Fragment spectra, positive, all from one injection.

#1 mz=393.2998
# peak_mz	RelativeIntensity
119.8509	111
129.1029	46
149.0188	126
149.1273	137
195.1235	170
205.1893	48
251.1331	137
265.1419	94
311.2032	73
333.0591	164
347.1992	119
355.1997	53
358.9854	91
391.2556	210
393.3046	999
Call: Small ions: 149.1273 C6H17N2O2+, 129.1029 C6H13N2O+. Formula: undetermined. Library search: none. Retention time: 437 s.

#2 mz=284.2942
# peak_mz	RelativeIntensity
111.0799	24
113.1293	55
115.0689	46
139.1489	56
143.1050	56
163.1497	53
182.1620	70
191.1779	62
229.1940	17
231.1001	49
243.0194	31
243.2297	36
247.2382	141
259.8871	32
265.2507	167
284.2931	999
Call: Ion formula probably C18H38NO+. Retention time: 468 s.

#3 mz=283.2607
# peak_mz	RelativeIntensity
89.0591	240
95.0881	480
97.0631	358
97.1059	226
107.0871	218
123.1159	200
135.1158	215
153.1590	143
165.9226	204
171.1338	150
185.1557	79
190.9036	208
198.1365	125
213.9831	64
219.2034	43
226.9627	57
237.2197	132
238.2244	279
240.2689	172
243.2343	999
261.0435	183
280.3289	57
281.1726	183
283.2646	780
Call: Composition C18H35O2+; not identified further. This scan alone may not settle the call. Retention time: 440 s.

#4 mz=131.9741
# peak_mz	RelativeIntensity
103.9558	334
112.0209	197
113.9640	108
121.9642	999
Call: Likely inorganic or metal-containing ion. Confidence 0.80. Retention time: 437 s.

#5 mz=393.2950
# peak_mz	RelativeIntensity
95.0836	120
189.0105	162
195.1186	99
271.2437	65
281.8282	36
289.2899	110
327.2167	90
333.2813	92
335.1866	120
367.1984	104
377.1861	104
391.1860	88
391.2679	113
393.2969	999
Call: Ion formula probably C22H42NaO4+. Another ion of the same compound would help confirm this. Retention time: 468 s.

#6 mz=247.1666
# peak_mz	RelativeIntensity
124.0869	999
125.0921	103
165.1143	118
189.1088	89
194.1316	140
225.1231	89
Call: The ion at 124.0869 would be the monomer if this is a proton-bound dimer. Formula: undetermined. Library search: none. Retention time: 465 s.

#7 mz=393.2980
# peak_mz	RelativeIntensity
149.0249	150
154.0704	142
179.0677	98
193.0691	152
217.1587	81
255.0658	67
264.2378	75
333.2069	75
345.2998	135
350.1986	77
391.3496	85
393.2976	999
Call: Ion formula probably C24H41O4+. This scan alone may not settle the call. Retention time: 436 s.

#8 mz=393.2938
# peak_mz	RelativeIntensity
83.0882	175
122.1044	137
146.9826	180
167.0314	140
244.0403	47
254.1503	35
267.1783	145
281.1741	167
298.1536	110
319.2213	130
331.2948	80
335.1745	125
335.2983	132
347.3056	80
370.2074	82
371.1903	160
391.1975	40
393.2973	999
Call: Ion formula probably C22H42NaO4+. Another ion of the same compound would help confirm this. Retention time: 471 s.

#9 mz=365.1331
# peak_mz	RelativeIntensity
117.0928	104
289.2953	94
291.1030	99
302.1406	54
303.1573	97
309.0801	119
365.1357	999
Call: Ion formula probably C20H22NaO5+. This scan alone may not settle the call. Retention time: 469 s.

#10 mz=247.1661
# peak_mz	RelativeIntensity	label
124.0871	999	C6H10N3+
165.1198	209
189.1162	53
205.0797	198
247.1659	761	C12H19N6+ precursor
Call: Composition C12H19N6+; not identified further. This scan alone may not settle the call. Confidence 0.96. Retention time: 461 s.

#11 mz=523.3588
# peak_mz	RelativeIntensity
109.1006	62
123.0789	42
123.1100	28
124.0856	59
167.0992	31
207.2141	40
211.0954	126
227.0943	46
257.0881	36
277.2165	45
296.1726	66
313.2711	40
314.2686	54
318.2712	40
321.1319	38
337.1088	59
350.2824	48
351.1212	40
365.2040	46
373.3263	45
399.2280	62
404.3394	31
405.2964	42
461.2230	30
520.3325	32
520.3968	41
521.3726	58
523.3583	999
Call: Composition C28H52NaO7+; not identified further. This scan alone may not settle the call. Retention time: 467 s.

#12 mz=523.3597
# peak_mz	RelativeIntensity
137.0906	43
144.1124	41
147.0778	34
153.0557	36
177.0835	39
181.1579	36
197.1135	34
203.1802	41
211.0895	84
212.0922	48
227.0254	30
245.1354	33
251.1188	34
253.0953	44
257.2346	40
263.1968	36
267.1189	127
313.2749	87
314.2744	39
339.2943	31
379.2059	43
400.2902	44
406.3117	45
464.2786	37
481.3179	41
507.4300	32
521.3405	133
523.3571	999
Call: Composition C28H52NaO7+; not identified further. This scan alone may not settle the call. Retention time: 468 s.

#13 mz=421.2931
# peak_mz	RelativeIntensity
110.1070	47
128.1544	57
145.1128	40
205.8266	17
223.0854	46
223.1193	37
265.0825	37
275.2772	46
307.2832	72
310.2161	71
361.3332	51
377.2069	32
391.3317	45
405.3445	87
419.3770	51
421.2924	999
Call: Ion formula probably C23H42NaO5+. Another ion of the same compound would help confirm this. Retention time: 465 s.

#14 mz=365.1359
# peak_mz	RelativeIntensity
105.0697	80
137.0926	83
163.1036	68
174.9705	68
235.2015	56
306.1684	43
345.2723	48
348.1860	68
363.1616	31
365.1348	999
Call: Ion formula probably C20H22NaO5+. Retention time: 472 s.

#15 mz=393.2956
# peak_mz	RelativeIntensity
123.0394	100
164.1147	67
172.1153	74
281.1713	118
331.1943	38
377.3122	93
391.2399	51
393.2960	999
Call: Ion formula probably C24H41O4+. This scan alone may not settle the call. Retention time: 469 s.

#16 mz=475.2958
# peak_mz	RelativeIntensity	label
89.0609	59
109.1000	111	C8H13+
163.1036	115
191.1739	110
199.1069	113
205.1597	94	C14H21O+
216.1336	164
247.0297	128
251.0474	999
252.0507	94
267.0823	100
297.0547	87
307.1080	827	C16H20O4P+
307.2375	106	C16H36O3P+
308.1176	89
358.2459	98
363.1742	523	C20H28O4P+
364.1704	76
381.1807	108
392.6927	100
419.2361	614	C24H36O4P+ (loss of C4H8)
420.2404	57
437.3822	72
455.3368	81
472.3328	70
473.2663	119
473.3173	104
473.3667	108
Call: C28H44O4P+; most likely C28H43O4P as [M+H]+. No structure assigned. Class: Organic phosphoric acids and derivatives. Confidence 0.84. Retention time: 439 s.
Possible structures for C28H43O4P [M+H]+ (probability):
  bis(2,4-ditert-butylphenyl) hydrogen phosphate, CC(C)(C)c1ccc(OP(=O)(O)Oc2ccc(C(C)(C)C)cc2C(C)(C)C)c(C(C)(C)C)c1: 0.30
  bis(2,6-ditert-butylphenyl) hydrogen phosphate, CC(C)(C)c1cccc(C(C)(C)C)c1OP(=O)(O)Oc1c(C(C)(C)C)cccc1C(C)(C)C: 0.07
  CC(C)(C)CC(C)(C)c1ccc(OP(=O)(O)Oc2ccc(C(C)(C)CC(C)(C)C)cc2)cc1: 0.04
  bis(3,5-ditert-butylphenyl) hydrogen phosphate, CC(C)(C)c1cc(OP(=O)(O)Oc2cc(C(C)(C)C)cc(C(C)(C)C)c2)cc(C(C)(C)C)c1: 0.03
  other: 0.56

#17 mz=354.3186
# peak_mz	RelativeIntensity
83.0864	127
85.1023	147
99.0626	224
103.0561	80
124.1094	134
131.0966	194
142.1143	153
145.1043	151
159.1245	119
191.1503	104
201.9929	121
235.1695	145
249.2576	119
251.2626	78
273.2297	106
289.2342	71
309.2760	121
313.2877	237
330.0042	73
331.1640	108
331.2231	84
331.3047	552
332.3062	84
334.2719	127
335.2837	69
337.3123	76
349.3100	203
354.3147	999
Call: Small ions: 85.1023 C6H13+, 83.0864 C6H11+. Formula: undetermined. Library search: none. Retention time: 441 s.

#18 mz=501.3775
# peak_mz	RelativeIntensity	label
109.1050	63
123.0796	123	C8H11O+
125.0932	111
154.0899	56
171.1008	225	C9H15O3+
189.1111	173	C9H17O4+
227.1276	806	C12H19O4+
228.1330	128
235.0846	43
239.2364	110	C16H31O+
245.1392	465	C12H21O5+
246.1348	57
249.1487	53	C15H21O3+
298.0837	58
310.1594	42
313.2770	254
315.2725	63
321.3134	46	C22H41O+
341.3039	118	C21H41O3+
371.2027	46
462.2180	67
481.3499	65
483.3657	999	C28H51O6+ (loss of H2O)
484.3693	362
484.4264	46
485.3775	99
499.3967	45
501.3842	56
Call: Ion formula probably C28H53O7+. Retention time: 470 s.

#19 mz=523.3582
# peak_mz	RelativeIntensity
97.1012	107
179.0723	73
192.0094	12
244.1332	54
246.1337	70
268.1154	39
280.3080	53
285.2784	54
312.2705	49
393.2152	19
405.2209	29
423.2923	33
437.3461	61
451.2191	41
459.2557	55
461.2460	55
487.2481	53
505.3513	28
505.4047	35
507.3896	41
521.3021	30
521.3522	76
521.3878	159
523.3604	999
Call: Composition C28H52NaO7+; not identified further. This scan alone may not settle the call. Retention time: 472 s.

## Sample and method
Acquired on: maXis
Run type: blank
Project: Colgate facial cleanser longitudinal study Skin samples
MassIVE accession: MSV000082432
